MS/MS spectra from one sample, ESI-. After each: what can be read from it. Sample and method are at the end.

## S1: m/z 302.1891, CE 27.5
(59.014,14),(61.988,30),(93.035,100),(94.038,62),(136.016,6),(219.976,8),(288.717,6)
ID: By mass alone: 93.035 C6H5O-, 59.014 C2H3O2-. Possible markers: 93.035 (phenolate).

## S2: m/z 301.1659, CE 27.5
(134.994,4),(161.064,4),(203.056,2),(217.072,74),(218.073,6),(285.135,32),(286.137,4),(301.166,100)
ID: Ranked ion formulas (unconfirmed): C15H25O6-, score 0.88. The first would be C15H26O6 as [M-H]-. Assuming C15H25O6-: main product ions: 285.135 C14H21O6-, 217.072 C9H13O6-, 134.994 C3H3O6-.

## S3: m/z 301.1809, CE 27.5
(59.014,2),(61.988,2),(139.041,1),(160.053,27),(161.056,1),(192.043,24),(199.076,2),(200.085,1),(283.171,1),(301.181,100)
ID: C19H25O3-; most likely C19H26O3 as [M-H]-. No structure assigned. (p = 0.85).
Candidates for C19H26O3 [M-H]-, with the chance of each: 0.28 2-methoxy-17beta-estradiol, COc1cc2c(cc1O)CCC1C2CCC2(C)C(O)CCC12; 0.09 COc1cc(O)cc2c1C1CCC3(C)CC(O)CC3C1CC2; 0.07 Pestalol B, CC(C)=CCc1ccc(O)c(C=O)c1C=CCCCC(C)O; 0.05 CC1CC2C(CCC2(C)O)C2CCc3cc(O)cc(O)c3C12; 0.05 CC1CC2(C)C(O)CCC2C2CCc3cc(O)cc(O)c3C12; 0.46 none of these
Peaks: m/z 59.014 C2H3O2-; m/z 160.053 C10H8O2-•; m/z 301.181 C19H25O3- (precursor)

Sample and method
Species named by the depositors: Zanthoxylum armatum
Acquired on: Q Exactive
Title: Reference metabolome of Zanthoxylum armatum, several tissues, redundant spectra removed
